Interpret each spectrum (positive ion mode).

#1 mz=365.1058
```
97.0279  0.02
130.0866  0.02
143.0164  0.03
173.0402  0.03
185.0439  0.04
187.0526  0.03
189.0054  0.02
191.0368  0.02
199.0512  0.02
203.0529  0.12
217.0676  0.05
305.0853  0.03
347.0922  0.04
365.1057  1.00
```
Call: Likely formula C12H22O11 ([M+Na]+, ion C12H22NaO11+). RT = 0.3 min.
Peak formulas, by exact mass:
m/z 97.0279 C5H5O2+
m/z 185.0439 C8H9O5+ (loss of C4H13NaO6)
m/z 203.0529 C6H12NaO6+ (loss of C6H10O5)
m/z 217.0676 C7H14NaO6+ (loss of C5H8O5)
m/z 347.0922 C12H20NaO10+ (loss of H2O)
m/z 365.1057 precursor

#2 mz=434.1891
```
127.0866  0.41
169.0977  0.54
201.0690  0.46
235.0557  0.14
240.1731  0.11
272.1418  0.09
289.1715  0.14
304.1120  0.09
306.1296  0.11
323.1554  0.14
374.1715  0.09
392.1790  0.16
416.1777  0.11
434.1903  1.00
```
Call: Likely formula C17H31N5O4S2 ([M+H]+, ion C17H32N5O4S2+). A better scan would help confirm this. RT = 0.4 min.
Peak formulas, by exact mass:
m/z 127.0866 C6H11N2O+
m/z 169.0977 C8H13N2O2+
m/z 235.0557 C8H15N2O2S2+ (loss of C9H17N3O2)
m/z 272.1418 C12H22N3O2S+ (loss of C5H10N2O2S)
m/z 306.1296 C12H24N3O2S2+ (loss of C5H8N2O2)
m/z 392.1790 C15H30N5O3S2+ (loss of C2H2O)
m/z 416.1777 C17H30N5O3S2+ (loss of H2O)
m/z 434.1903 precursor

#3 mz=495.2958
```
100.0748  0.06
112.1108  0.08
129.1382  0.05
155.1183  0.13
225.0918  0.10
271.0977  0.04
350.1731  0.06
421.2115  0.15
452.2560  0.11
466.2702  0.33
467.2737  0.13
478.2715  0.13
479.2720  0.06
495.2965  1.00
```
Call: Likely formula C28H38N4O4 ([M+H]+, ion C28H39N4O4+). RT = 2.8 min.
Peak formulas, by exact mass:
m/z 100.0748 C5H10NO+
m/z 129.1382 C7H17N2+
m/z 155.1183 C8H15N2O+
m/z 225.0918 C15H13O2+
m/z 421.2115 C25H29N2O4+ (loss of C3H10N2)
m/z 452.2560 C26H34N3O4+ (loss of C2H5N)
m/z 466.2702 C27H36N3O4+ (loss of CH3N)
m/z 478.2715 C28H36N3O4+ (loss of NH3)
m/z 495.2965 precursor
Chance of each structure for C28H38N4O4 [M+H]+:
O=C1CC2NCCCNCCCCN(CCCN1)C(=O)CCc1ccc(O)c(c1)Oc1ccc2cc1 (in silico), p=0.17
none of these, p=0.83

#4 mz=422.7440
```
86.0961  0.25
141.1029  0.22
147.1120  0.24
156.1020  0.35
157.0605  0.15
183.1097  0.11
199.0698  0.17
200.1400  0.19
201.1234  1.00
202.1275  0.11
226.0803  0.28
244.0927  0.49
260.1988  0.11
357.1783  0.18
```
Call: By mass alone: 157.0605 C6H9N2O3+, 147.1120 C6H15N2O2+, 141.1029 C7H13N2O+, 86.0961 C5H12N+. Formula: undetermined. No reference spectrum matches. RT = 3.3 min

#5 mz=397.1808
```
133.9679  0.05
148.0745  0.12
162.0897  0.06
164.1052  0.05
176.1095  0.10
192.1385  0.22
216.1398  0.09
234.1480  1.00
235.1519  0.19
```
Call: Tentative composition C19H29N2O5S+. RT = 3.6 min.
Peak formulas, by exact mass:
m/z 148.0745 C9H10NO+
m/z 176.1095 C8H18NOS+
m/z 192.1385 C12H18NO+
m/z 234.1480 C14H20NO2+ (loss of C5H9NO3S)

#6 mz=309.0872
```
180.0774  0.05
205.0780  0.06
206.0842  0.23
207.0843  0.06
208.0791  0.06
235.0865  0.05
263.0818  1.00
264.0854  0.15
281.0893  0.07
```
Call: [M+H]+ of C17H12N2O4, probably Flazin, O=C(O)c1cc2c([nH]c3ccccc32)c(-c2ccc(CO)o2)n1. Likely class: Harmala alkaloids. RT = 4.1 min.
Peak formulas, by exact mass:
m/z 206.0842 C14H10N2+•
m/z 235.0865 C15H11N2O+ (loss of C2H2O3)
m/z 263.0818 C16H11N2O2+ (loss of CH2O2)
Chance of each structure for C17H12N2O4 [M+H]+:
Flazin, O=C(O)c1cc2c([nH]c3ccccc32)c(-c2ccc(CO)o2)n1, p=0.81
none of these, p=0.19

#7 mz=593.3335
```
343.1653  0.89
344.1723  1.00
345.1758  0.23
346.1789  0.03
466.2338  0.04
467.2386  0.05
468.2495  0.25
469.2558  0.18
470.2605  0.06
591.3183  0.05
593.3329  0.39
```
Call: Likely formula C33H44N4O6 ([M+H]+, ion C33H45N4O6+). RT = 4.1 min.
Peak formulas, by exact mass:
m/z 343.1653 C19H23N2O4+
m/z 344.1723 C19H24N2O4+•
m/z 468.2495 C26H34N3O5+ (loss of C7H11NO)
m/z 469.2558 C28H37O6+ (loss of C5H8N4)
m/z 593.3329 precursor
Chance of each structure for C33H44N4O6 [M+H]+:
CCC1=C(C)C(=O)NC1CC1=NC(=Cc2[nH]c(CC3NC(=O)C(CC)C3C)c(C)c2CCC(=O)O)C(CCC(=O)O)=C1C (in silico), p=0.12
CCC=C(C)C(Cc1[nH]c(C=C2N=C(CC3NC(=O)C(C)=C3CC)C(C)=C2CCC(=O)O)c(CCC(=O)O)c1C)NC=O, p=0.04
none of these, p=0.84

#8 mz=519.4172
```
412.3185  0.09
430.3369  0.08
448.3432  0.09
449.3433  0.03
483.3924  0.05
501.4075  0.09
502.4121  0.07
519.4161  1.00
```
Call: Tentative composition C31H55N2O4+. A better scan would help confirm this. RT = 4.5 min.
Peak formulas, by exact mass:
m/z 448.3432 C27H46NO4+ (loss of C4H9N)
m/z 483.3924 C31H51N2O2+ (loss of 2 H2O)
m/z 501.4075 C31H53N2O3+ (loss of H2O)
m/z 502.4121 C31H54N2O3+•
m/z 519.4161 precursor

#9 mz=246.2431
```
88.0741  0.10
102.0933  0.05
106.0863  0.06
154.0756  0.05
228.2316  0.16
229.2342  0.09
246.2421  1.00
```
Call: Composition C14H32NO2+; not identified further. A better scan would help confirm this. RT = 4.6 min

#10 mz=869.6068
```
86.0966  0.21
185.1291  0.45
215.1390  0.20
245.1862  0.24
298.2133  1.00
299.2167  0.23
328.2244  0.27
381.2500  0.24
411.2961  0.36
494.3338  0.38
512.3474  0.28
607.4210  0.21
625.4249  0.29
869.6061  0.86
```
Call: Likely formula C43H80N8O10 ([M+H]+, ion C43H81N8O10+). RT = 5.4 min.
Peak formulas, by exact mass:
m/z 86.0966 C5H12N+
m/z 185.1291 C9H17N2O2+
m/z 215.1390 C10H19N2O3+
m/z 245.1862 C12H25N2O3+
m/z 298.2133 C15H28N3O3+
m/z 869.6061 precursor

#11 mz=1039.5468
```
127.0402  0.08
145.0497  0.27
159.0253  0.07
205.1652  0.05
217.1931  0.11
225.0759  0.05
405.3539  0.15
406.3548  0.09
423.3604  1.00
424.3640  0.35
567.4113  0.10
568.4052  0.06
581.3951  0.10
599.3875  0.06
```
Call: Formula: undetermined. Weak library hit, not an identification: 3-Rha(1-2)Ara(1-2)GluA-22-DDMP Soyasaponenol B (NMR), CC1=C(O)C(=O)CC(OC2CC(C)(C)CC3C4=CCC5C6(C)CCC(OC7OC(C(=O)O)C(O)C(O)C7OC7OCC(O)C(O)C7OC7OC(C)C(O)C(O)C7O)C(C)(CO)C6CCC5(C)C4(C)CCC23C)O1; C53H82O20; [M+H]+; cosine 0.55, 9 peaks. RT = 5.7 min

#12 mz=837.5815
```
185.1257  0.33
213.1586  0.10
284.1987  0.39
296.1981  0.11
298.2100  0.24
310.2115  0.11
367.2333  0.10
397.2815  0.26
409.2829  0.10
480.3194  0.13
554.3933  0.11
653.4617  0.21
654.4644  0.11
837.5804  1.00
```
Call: Tentative composition C42H77N8O9+. RT = 5.9 min.
Peak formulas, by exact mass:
m/z 213.1586 C11H21N2O2+
m/z 310.2115 C16H28N3O3+
m/z 837.5804 precursor

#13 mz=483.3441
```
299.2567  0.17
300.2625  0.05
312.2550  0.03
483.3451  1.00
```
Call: Tentative composition C29H48NaO4+. Another ion of the same compound would help confirm this. RT = 6.0 min.
Peak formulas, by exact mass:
m/z 299.2567 C18H35O3+ (loss of C11H13NaO)
m/z 483.3451 precursor

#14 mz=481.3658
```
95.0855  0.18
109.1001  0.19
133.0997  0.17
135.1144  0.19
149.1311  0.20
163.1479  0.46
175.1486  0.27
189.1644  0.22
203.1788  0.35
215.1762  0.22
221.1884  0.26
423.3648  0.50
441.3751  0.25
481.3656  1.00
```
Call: Likely formula C30H50O3 ([M+Na]+, ion C30H50NaO3+). RT = 7.3 min.
Peak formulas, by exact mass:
m/z 95.0855 C7H11+
m/z 109.1001 C8H13+
m/z 163.1479 C12H19+
m/z 175.1486 C13H19+
m/z 189.1644 C14H21+
m/z 203.1788 C15H23+
m/z 441.3751 C30H49O2+ (loss of HNaO)
m/z 481.3656 precursor

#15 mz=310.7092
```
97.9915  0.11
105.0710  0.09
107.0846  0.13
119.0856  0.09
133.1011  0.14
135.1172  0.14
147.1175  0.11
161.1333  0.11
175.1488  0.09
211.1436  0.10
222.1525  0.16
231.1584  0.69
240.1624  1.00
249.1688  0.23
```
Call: Formula: undetermined. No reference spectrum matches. RT = 7.3 min

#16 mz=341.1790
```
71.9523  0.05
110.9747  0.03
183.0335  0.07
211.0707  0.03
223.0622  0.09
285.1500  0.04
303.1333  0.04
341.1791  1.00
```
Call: Reads as siloxane background ion. A better scan would help confirm this. RT = 7.7 min

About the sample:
Species: Mus musculus
MS platform: maXis
Study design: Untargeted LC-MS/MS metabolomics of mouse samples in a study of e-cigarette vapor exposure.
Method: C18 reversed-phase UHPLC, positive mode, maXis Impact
Extract: methanol
Title: SEED - - E-cig
